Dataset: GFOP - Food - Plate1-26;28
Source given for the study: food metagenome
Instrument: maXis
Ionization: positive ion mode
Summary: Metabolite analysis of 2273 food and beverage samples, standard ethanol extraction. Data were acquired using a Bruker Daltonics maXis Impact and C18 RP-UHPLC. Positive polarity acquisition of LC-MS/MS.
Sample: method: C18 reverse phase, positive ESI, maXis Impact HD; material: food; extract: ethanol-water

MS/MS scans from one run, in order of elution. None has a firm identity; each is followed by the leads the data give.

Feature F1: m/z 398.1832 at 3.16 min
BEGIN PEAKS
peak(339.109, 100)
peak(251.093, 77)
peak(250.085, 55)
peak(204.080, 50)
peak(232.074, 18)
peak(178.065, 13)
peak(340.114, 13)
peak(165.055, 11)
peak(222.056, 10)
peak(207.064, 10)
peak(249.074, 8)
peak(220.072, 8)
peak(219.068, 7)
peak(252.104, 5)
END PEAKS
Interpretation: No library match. Formula: undetermined.

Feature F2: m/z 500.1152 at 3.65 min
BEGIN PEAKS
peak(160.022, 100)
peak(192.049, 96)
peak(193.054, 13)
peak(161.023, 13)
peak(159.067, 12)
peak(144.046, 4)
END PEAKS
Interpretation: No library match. Tentative formulas, best first: C28H22NO6S+ (score 0.11, explains 100%).

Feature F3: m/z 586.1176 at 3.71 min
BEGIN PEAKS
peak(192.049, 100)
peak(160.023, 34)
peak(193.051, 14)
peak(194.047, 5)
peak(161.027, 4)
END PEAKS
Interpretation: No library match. Tentative formulas, best first: C25H25NNaO14+ (score 0.10, explains 95%).

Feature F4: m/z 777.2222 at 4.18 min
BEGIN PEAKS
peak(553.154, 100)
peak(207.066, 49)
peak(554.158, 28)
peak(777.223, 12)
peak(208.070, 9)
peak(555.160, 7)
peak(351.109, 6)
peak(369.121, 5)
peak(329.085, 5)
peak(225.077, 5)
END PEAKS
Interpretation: Tentatively COc1cc(C=CC(=O)OC2OC(COC3OC(CO)C(O)C(O)C3O)C(OC(=O)C=Cc3cc(OC)c(O)c(OC)c3)C(O)C2O)cc(OC)c1O or a related isomer (C34H42O19, [M+Na]+). (p = 0.52).
Ranked candidates for C34H42O19 [M+Na]+: 1,2-Disinapoylgentiobiose, COc1cc(C=CC(=O)OC2OC(COC3OC(CO)C(O)C(O)C3O)C(O)C(O)C2OC(=O)C=Cc2cc(OC)c(O)c(OC)c2)cc(OC)c1O: 21%; Sibiricose A4, COc1cc(C=CC(=O)OC2C(CO)OC(OC3(CO)OC(CO)C(O)C3OC(=O)C=Cc3cc(OC)c(O)c(OC)c3)C(O)C2O)cc(OC)c1O: 7%; COc1cc(C=CC(=O)OCC2OC(OCC3OC(OC(=O)C=Cc4cc(OC)c(O)c(OC)c4)C(O)C(O)C3O)C(O)C(O)C2O)cc(OC)c1O: 6%; COc1cc(C=CC(=O)OC2OC(COC3OC(CO)C(O)C(O)C3O)C(OC(=O)C=Cc3cc(OC)c(O)c(OC)c3)C(O)C2O)cc(OC)c1O: 4%; 3',6-Disinapoylsucrose, COc1cc(C=CC(=O)OCC2OC(OC3(CO)OC(CO)C(O)C3OC(=O)C=Cc3cc(OC)c(O)c(OC)c3)C(O)C(O)C2O)cc(OC)c1O: 4%; other: 58%
Peaks: m/z 777.223 C34H42NaO19+ precursor; m/z 553.154 C23H30NaO14+; m/z 369.121 C17H21O9+; m/z 225.077 C11H13O5+; m/z 207.066 C11H11O4+
